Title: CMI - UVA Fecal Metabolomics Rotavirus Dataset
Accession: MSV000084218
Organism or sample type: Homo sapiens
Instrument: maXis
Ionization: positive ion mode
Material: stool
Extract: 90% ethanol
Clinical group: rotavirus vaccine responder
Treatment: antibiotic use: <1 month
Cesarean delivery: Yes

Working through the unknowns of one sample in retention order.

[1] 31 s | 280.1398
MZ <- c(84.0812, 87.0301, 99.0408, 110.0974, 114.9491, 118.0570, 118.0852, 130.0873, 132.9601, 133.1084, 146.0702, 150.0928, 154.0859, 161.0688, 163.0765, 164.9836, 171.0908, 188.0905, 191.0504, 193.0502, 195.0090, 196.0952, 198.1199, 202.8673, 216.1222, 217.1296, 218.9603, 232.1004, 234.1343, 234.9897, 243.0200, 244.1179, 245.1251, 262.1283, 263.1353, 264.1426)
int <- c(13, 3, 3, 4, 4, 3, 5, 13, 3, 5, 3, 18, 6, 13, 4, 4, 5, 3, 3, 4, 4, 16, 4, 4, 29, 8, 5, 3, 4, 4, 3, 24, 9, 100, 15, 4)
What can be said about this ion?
The ion is C11H22NO7+. A better scan would help confirm this.

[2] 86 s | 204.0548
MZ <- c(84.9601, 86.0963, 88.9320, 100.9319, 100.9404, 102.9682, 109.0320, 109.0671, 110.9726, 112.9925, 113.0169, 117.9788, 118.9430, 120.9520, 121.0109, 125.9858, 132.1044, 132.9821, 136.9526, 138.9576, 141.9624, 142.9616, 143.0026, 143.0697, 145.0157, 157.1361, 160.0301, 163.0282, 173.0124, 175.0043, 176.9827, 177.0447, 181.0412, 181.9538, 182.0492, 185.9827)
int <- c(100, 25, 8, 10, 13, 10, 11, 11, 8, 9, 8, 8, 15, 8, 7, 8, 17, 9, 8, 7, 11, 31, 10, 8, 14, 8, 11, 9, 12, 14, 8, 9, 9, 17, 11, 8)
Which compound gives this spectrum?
Neutral losses: CH5N to 173.0124.

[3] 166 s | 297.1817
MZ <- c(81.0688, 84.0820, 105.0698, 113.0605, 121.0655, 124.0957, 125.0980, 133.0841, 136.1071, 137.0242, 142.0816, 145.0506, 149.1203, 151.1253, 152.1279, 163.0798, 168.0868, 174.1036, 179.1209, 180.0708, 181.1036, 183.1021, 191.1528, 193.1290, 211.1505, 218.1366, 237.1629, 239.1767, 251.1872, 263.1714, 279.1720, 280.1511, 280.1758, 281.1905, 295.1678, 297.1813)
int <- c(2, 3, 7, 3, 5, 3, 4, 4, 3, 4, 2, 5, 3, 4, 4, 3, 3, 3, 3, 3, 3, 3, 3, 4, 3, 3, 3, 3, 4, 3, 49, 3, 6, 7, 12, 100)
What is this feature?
Best ion formula, uncertain: C15H25N2O4+.
Annotated peaks: 297.1813 = C15H25N2O4+ precursor | 279.1720 = C15H23N2O3+ | 239.1767 = C13H23N2O2+ | 183.1021 = C10H15O3+ | 145.0506 = C6H9O4+ | 137.0242 = C7H5O3+ | 121.0655 = C8H9O+ | 113.0605 = C6H9O2+ | 105.0698 = C8H9+ | 84.0820 = C5H10N+
Chance of each structure for C15H24N2O4 [M+H]+: CC1CCC2C(C)C(=O)N(N)C3OC4(C)CCC1C23OO4: 0.15 | not listed: 0.85

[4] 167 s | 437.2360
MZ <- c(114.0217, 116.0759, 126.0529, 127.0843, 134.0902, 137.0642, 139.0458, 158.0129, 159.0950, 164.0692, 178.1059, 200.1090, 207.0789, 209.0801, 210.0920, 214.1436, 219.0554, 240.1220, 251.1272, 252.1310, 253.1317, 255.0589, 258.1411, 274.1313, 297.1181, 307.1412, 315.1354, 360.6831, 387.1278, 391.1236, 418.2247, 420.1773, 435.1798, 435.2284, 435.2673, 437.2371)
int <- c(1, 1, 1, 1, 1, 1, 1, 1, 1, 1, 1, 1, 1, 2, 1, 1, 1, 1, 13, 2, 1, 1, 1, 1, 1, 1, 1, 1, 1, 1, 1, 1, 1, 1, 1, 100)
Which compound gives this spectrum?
Best ion formula, uncertain: C18H38NaO10+. This ion alone may not settle the call.

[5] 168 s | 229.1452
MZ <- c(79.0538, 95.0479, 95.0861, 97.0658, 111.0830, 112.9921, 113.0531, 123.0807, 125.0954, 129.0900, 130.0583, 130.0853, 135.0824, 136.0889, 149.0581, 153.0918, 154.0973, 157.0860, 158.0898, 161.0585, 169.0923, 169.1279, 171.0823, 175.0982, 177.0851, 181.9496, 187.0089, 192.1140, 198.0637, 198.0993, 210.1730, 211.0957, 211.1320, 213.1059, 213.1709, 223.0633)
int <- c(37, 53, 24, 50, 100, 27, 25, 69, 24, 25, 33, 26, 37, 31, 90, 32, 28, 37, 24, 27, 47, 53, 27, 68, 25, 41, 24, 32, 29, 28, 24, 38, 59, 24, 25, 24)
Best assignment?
Best ion formula, uncertain: C12H21O4+. A better scan would help confirm this. Some main peaks are unassigned, so the spectrum may be mixed.

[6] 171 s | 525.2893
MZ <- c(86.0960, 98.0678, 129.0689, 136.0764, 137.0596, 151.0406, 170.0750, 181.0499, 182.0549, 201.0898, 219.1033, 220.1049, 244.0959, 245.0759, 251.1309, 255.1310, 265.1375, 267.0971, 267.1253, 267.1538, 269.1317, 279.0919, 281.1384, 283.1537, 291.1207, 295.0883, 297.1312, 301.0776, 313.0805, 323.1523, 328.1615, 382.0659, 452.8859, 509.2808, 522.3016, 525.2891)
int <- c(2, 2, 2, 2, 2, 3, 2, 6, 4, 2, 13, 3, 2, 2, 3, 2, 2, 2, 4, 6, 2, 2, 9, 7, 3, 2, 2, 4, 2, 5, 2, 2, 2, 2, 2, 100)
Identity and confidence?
Small ions: 136.0764 C8H10NO+. Possible markers: 136.0764 (tyrosine immonium).

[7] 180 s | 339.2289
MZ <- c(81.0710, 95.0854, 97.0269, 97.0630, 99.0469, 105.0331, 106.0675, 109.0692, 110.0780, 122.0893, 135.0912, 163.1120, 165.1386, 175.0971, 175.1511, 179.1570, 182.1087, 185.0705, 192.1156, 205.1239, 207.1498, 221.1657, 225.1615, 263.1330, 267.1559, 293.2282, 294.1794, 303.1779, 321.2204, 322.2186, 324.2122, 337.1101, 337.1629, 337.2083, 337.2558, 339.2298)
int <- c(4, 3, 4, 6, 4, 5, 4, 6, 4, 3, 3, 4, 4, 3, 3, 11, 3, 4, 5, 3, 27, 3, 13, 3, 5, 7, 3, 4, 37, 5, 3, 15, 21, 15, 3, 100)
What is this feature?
Best ion formula, uncertain: C18H31N2O4+.

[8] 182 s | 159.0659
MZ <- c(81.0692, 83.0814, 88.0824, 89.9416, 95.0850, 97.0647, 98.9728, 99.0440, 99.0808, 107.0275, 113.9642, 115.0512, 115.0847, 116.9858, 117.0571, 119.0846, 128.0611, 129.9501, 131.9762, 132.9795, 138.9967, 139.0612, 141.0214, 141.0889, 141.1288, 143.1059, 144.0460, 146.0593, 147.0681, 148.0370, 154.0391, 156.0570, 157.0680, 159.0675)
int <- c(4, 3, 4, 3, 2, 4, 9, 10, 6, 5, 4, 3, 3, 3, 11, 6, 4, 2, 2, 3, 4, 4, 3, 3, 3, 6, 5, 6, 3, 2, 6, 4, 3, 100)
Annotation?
Neutral losses: C2H4O2 to 99.0440. Small ions: 115.0512 C4H7N2O2+, 99.0808 C6H11O+.
